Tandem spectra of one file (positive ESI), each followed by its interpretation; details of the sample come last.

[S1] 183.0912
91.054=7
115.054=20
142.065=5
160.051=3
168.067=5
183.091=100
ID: [M+H]+ of C12H10N2, probably Harman, Cc1nccc2c1[nH]c1ccccc12. Observed at 4.0 min.
Ranked candidates for C12H10N2 [M+H]+: 74% Harman, Cc1nccc2c1[nH]c1ccccc12 | 26% not listed

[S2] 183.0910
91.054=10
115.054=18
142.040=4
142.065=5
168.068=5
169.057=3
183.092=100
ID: [M+H]+ of C12H10N2, probably Harman, Cc1nccc2c1[nH]c1ccccc12. Class: Harmala alkaloids. Observed at 4.0 min.
Ranked candidates for C12H10N2 [M+H]+: 85% Harman, Cc1nccc2c1[nH]c1ccccc12 | 15% not listed

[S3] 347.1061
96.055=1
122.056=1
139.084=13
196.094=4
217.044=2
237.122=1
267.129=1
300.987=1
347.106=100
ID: Formula candidates: C11H20N2NaO9+ (score 0.16, explains 92%). Observed at 4.5 min.

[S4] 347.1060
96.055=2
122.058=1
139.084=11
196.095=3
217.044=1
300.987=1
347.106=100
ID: Formula candidates: C11H20N2NaO9+ (score 0.18, explains 89%). Observed at 4.5 min.

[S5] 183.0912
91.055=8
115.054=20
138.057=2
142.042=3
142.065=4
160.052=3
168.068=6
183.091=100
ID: [M+H]+ of C12H10N2, probably Harman, Cc1nccc2c1[nH]c1ccccc12. Class: Harmala alkaloids. Observed at 4.5 min.
Ranked candidates for C12H10N2 [M+H]+: 86% Harman, Cc1nccc2c1[nH]c1ccccc12 | 14% not listed

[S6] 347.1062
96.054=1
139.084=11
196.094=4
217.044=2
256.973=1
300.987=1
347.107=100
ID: Formula candidates: C11H20N2NaO9+ (score 0.09, explains 79%). Observed at 4.5 min.

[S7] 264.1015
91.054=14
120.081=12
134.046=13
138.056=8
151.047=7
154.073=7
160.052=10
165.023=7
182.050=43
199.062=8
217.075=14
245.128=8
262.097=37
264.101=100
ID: Small ions: 120.081 C8H10N+, 91.054 C7H7+. Possible markers: 120.081 (phenylalanine immonium), 91.054 (benzyl or tropylium). Observed at 4.7 min.

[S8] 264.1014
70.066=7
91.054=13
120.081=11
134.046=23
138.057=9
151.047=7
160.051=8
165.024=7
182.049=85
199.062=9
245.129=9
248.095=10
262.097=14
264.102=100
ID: Formula candidates: C9H18N3O4S+ (score 0.20, explains 78%). Small ions: 120.081 C8H10N+, 91.054 C7H7+, 70.066 C4H8N+. Possible markers: 91.054 (benzyl or tropylium). Observed at 4.7 min.

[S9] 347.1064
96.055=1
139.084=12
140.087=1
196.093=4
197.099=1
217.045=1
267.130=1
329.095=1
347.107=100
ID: No confident match or formula. Observed at 4.7 min.

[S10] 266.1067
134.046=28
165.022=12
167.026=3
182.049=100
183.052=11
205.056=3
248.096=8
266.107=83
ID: [M+H]+ of C11H15N5OS, probably CSc1nc(NCC=C(C)CO)c2[nH]cnc2n1. Class: Imidazopyrimidines. Observed at 4.9 min.
Ranked candidates for C11H15N5OS [M+H]+: 73% CSc1nc(NCC=C(C)CO)c2[nH]cnc2n1 | 27% not listed

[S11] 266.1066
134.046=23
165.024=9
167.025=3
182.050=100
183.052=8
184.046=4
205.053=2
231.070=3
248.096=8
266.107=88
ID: [M+H]+ of C11H15N5OS, probably CSc1nc(NCC=C(C)CO)c2[nH]cnc2n1. Class: Imidazopyrimidines. Observed at 4.9 min.
Ranked candidates for C11H15N5OS [M+H]+: 73% CSc1nc(NCC=C(C)CO)c2[nH]cnc2n1 | 27% not listed

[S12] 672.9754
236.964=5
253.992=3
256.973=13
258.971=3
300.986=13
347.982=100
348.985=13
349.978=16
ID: Reads as inorganic or metal-containing ion. Observed at 5.3 min.

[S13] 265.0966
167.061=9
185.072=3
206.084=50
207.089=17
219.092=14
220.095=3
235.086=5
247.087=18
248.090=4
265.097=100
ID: [M+H]+ of C16H12N2O2, probably Perlolyrine, OCc1ccc(-c2nccc3c2[nH]c2ccccc23)o1. Observed at 5.4 min.
Ranked candidates for C16H12N2O2 [M+H]+: 74% Perlolyrine, OCc1ccc(-c2nccc3c2[nH]c2ccccc23)o1 | 26% not listed

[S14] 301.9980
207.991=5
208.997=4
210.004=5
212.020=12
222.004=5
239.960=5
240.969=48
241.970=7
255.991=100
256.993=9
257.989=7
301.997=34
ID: Reads as metal adduct ion. Observed at 6.7 min.

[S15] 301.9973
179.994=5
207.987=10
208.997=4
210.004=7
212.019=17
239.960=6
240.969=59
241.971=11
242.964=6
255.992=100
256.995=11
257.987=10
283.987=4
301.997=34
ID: Reads as metal adduct ion. Observed at 6.8 min.

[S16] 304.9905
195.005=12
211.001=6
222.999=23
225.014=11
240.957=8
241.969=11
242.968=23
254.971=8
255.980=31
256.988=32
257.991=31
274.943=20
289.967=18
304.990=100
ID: Reads as inorganic or metal-containing ion. Observed at 6.9 min.

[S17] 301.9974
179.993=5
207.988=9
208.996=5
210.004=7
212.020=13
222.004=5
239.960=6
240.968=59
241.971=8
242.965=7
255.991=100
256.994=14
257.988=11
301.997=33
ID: Reads as metal adduct ion. Observed at 7.0 min.

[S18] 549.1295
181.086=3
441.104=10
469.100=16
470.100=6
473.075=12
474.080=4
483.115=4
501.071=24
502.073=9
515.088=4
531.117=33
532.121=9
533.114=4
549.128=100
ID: Formula candidates: C22H31O12P2+ (score 0.36, explains 95%). Neutral losses: H2O to 531.117. Observed at 7.0 min.

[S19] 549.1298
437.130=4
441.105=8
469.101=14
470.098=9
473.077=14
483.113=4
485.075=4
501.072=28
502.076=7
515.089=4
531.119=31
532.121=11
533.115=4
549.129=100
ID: Formula candidates: C24H25N2O13+ (score 0.26, explains 93%); C31H21N2O8+ (score 0.22, explains 92%); C28H25N2O8S+ (score 0.21, explains 93%). Neutral losses: H2O to 531.119. Observed at 7.0 min.

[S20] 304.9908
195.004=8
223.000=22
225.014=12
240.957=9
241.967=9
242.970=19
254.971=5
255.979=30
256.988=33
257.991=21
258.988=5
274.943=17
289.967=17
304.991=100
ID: Reads as inorganic or metal-containing ion. Observed at 7.0 min.

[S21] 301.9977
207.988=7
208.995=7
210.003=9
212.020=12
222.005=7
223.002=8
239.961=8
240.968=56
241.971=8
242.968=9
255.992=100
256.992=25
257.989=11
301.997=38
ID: Reads as metal adduct ion. Observed at 7.0 min.

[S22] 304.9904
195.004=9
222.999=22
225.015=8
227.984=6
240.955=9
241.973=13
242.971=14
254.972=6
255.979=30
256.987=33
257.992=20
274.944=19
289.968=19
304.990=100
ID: Reads as inorganic or metal-containing ion. Observed at 7.1 min.

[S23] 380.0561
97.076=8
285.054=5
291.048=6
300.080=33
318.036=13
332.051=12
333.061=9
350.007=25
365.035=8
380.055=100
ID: Likely iron adduct ion: FeC16H20O7+. Observed at 7.2 min.

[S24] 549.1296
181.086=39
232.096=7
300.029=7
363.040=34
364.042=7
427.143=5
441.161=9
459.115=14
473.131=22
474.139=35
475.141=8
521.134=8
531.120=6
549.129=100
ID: Formula candidates: C28H25N2O8S+ (score 0.12, explains 97%). Neutral losses: H2O to 531.120, CO to 521.134. Observed at 7.5 min.

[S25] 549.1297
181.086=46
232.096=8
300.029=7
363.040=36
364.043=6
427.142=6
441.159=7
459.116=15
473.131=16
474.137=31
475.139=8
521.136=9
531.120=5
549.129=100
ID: Formula candidates: C28H25N2O8S+ (score 0.13, explains 100%). Neutral losses: CO to 521.136. Observed at 7.6 min.

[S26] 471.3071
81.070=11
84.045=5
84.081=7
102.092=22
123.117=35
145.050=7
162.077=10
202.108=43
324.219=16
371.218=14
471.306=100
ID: Best ion formula, uncertain: C24H43N2O7+. Observed at 7.8 min.

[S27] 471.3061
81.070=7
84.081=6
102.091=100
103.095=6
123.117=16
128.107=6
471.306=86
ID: Best ion formula, uncertain: C24H43N2O7+. Observed at 8.1 min.

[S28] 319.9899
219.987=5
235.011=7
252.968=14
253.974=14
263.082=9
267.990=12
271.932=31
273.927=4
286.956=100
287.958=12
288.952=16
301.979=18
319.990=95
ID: Reads as inorganic or metal-containing ion. Observed at 8.3 min.

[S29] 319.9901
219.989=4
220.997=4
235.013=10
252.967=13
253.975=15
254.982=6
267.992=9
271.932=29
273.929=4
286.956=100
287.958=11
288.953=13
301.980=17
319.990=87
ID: Reads as inorganic or metal-containing ion. Observed at 8.3 min.

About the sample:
Organism: Burkholderia
Acquired on: impact
Extract: ethyl acetate
Medium: LB
Time: 48 h
Strain: Burkholderia cenocepacia J2315
Project: Burkholderia trimethoprim LB
Keywords: Burkholderia, Trimethoprim
